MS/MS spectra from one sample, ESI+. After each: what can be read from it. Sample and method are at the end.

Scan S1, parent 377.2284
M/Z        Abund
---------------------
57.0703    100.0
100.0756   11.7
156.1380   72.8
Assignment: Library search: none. Candidate ion formulas, none certain: C17H33N2O7+ (score 0.10, explains 84%). Fragments with one fitting formula: 156.1380 C9H18NO+, 100.0756 C5H10NO+, 57.0703 C4H9+. RT 489 s.

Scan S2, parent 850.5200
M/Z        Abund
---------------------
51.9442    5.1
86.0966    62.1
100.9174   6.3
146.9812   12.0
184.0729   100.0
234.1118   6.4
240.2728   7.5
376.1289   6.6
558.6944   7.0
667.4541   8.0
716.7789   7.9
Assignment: Ion formula probably C44H78NNaO11P+. RT 489 s.
Peak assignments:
86.0966 C5H12N+
146.9812 C2H5NaO4P+
234.1118 C13H16NO3+

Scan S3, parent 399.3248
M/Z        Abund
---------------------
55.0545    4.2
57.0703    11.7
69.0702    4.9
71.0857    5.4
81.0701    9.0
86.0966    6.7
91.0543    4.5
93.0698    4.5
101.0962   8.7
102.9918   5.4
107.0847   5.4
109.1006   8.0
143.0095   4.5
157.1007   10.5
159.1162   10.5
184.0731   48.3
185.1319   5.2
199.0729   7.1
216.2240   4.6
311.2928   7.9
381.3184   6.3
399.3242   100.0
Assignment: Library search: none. Formula: undetermined. Fragments with one fitting formula: 159.1162 C12H15+, 157.1007 C12H13+, 109.1006 C8H13+, 107.0847 C8H11+, 101.0962 C6H13O+, 93.0698 C7H9+, 91.0543 C7H7+, 86.0966 C5H12N+, 81.0701 C6H9+, 71.0857 C5H11+, 69.0702 C5H9+, 57.0703 C4H9+, 55.0545 C4H7+. RT 471 s.

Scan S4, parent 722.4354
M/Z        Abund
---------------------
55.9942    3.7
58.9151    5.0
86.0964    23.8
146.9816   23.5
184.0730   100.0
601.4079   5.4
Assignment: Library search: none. Candidate ion formulas, none certain: C37H66NNaO9P+ (score 0.14, explains 84%). Fragments with one fitting formula: 86.0964 C5H12N+. RT 473 s.

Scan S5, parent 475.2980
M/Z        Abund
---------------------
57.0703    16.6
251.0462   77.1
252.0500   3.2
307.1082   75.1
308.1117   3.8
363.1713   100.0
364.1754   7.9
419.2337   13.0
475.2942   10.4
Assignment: C28H44O4P+; most likely C28H43O4P as [M+H]+. No structure assigned. Class: Organic phosphoric acids and derivatives. RT 473 s.
Peak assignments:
57.0703 C4H9+
251.0462 C12H12O4P+
307.1082 C16H20O4P+
363.1713 C20H28O4P+
419.2337 C24H36O4P+ (C4H8 lost)
475.2942 C28H44O4P+ precursor
Chance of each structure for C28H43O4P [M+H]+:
0.30 bis(2,4-ditert-butylphenyl) hydrogen phosphate, CC(C)(C)c1ccc(OP(=O)(O)Oc2ccc(C(C)(C)C)cc2C(C)(C)C)c(C(C)(C)C)c1
0.07 bis(2,6-ditert-butylphenyl) hydrogen phosphate, CC(C)(C)c1cccc(C(C)(C)C)c1OP(=O)(O)Oc1c(C(C)(C)C)cccc1C(C)(C)C
0.04 CC(C)(C)CC(C)(C)c1ccc(OP(=O)(O)Oc2ccc(C(C)(C)CC(C)(C)C)cc2)cc1
0.03 bis(3,5-ditert-butylphenyl) hydrogen phosphate, CC(C)(C)c1cc(OP(=O)(O)Oc2cc(C(C)(C)C)cc(C(C)(C)C)c2)cc(C(C)(C)C)c1
0.56 not listed

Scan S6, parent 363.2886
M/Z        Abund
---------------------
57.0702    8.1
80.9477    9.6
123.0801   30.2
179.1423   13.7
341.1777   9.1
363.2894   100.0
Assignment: Ion formula probably C23H39O3+. RT 482 s.
Peak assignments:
57.0702 C4H9+
123.0801 C8H11O+
179.1423 C12H19O+
363.2894 C23H39O3+ precursor
Chance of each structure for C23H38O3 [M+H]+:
0.12 ethyl 3-dodecoxy-4,5-dimethylbenzoate, CCCCCCCCCCCCOc1cc(C(=O)OCC)cc(C)c1C
0.05 tetradecyl 4-methoxy-3-methylbenzoate, CCCCCCCCCCCCCCOC(=O)c1ccc(OC)c(C)c1
0.05 methyl 11-(3,4-dimethyl-5-pentylfuran-2-yl)undec-10-enoate, CCCCCc1oc(C=CCCCCCCCCC(=O)OC)c(C)c1C
0.78 not listed

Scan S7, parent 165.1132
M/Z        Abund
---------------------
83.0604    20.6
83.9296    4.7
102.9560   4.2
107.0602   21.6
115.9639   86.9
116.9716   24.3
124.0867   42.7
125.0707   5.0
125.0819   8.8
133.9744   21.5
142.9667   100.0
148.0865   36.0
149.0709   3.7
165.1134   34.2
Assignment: Ion formula probably C8H13N4+. Much of the strong signal is not assigned to this ion. RT 477 s.

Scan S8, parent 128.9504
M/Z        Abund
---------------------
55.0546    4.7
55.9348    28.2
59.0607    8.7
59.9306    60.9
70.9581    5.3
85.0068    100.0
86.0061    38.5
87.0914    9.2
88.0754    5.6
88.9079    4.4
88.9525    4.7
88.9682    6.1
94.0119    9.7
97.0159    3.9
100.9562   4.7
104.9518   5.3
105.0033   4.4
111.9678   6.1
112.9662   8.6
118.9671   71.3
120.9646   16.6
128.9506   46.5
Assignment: Likely inorganic or metal-containing ion. RT 489 s.

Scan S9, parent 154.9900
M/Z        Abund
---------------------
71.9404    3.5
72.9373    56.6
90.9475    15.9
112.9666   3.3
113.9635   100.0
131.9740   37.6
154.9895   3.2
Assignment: Likely inorganic or metal-containing ion. RT 480 s.

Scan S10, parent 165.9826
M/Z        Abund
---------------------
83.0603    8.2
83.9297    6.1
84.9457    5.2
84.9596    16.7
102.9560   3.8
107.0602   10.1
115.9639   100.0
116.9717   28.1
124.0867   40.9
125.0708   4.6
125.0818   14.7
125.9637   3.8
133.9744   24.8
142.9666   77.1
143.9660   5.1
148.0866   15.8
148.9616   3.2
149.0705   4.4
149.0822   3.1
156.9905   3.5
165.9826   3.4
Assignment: Likely inorganic or metal-containing ion. RT 489 s.

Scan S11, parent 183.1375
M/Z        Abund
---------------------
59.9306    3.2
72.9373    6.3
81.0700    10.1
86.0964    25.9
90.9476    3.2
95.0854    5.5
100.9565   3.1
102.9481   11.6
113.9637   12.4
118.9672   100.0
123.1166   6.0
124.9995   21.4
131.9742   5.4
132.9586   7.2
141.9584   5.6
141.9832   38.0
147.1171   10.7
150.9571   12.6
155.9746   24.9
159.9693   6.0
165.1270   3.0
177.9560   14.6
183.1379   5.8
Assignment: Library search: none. Formula: undetermined. Precursor loses 2 H2O to 147.1171. Fragments with one fitting formula: 123.1166 C9H15+, 95.0854 C7H11+, 81.0700 C6H9+. RT 473 s.

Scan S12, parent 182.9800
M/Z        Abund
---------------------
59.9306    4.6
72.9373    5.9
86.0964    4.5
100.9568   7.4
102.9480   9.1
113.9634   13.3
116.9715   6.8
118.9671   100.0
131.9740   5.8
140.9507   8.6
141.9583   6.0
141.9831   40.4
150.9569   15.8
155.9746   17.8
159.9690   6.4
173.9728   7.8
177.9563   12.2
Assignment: Likely inorganic or metal-containing ion. RT 480 s.

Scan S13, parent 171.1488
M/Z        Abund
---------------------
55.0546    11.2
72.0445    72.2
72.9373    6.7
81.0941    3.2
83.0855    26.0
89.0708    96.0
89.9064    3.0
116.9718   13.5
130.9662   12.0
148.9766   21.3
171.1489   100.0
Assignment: [M+H]+ of C9H18N2O; best candidate, uncertain: 3-Cyclohexyl-1,1-dimethylurea, CN(C)C(=O)NC1CCCCC1. RT 485 s.
Peak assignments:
55.0546 C4H7+
72.0445 C3H6NO+ (C6H13N lost)
83.0855 C6H11+ (C3H8N2O lost)
89.0708 C3H9N2O+ (C6H10 lost)
171.1489 C9H19N2O+ precursor
Chance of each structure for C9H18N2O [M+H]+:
0.58 3-Cyclohexyl-1,1-dimethylurea, CN(C)C(=O)NC1CCCCC1
0.42 not listed

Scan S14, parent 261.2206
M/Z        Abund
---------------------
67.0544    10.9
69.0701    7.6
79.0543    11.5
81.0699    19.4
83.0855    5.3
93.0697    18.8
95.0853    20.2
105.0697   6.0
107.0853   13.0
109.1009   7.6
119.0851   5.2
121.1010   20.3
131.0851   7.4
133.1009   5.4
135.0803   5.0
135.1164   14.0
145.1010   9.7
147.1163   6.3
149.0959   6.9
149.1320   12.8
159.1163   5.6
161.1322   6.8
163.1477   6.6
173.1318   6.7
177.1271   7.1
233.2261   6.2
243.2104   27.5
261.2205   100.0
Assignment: Tentatively the lipid FA 18:3 (C18H30O2, [M+H-H2O]+). RT 472 s.
Peak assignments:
67.0544 C5H7+
69.0701 C5H9+
79.0543 C6H7+
81.0699 C6H9+
83.0855 C6H11+
93.0697 C7H9+
95.0853 C7H11+
105.0697 C8H9+
107.0853 C8H11+
109.1009 C8H13+
119.0851 C9H11+
121.1010 C9H13+
131.0851 C10H11+
133.1009 C10H13+
135.0803 C9H11O+
135.1164 C10H15+
145.1010 C11H13+
147.1163 C11H15+
149.0959 C10H13O+
149.1320 C11H17+
159.1163 C12H15+
161.1322 C12H17+
163.1477 C12H19+ (C6H10O lost)
173.1318 C13H17+ (C5H12O lost)
177.1271 C12H17O+ (C6H12 lost)
233.2261 C17H29+ (CO lost)
243.2104 C18H27+ (H2O lost)
261.2205 C18H29O+ precursor

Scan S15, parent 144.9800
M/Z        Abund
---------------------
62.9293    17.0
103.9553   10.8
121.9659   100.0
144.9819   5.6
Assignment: Likely inorganic or metal-containing ion. RT 484 s.

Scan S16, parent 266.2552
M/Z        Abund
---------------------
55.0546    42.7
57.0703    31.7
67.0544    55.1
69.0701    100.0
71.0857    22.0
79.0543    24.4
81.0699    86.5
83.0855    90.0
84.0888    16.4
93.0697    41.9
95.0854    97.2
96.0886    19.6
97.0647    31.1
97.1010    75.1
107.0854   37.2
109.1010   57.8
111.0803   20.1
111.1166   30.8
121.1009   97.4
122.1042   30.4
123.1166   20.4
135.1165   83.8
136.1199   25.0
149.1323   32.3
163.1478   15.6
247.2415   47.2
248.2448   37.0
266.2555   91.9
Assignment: Tentatively the lipid FA 18:1 (C18H34O2, [M+H-H2O]+). The selected precursor is its M+1 isotope peak. RT 474 s.

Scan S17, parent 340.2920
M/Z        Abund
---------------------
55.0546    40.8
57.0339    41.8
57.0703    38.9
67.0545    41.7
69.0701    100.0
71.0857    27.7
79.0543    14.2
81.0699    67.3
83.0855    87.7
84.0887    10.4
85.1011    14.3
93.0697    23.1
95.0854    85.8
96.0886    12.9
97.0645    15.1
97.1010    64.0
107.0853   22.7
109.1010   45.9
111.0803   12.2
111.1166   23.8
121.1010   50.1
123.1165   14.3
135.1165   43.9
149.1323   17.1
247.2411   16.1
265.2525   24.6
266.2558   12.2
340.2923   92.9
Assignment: Likely the lipid MG 18:1 (C21H40O4, [M+H-H2O]+). The selected precursor is its M+1 isotope peak. RT 475 s.

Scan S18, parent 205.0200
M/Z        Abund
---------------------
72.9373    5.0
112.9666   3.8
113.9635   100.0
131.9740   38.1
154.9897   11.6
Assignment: Likely inorganic or metal-containing ion. RT 478 s.

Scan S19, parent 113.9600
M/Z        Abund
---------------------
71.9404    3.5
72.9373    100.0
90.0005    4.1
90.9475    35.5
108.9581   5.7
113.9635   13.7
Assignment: Likely inorganic or metal-containing ion. RT 490 s.

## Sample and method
Source: Mus musculus
Instrument: Q Exactive
Preparation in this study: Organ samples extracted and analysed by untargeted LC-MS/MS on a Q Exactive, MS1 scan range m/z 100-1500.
Sex: female
Dataset: ABX 3D Mouse Plates 22-28
Repository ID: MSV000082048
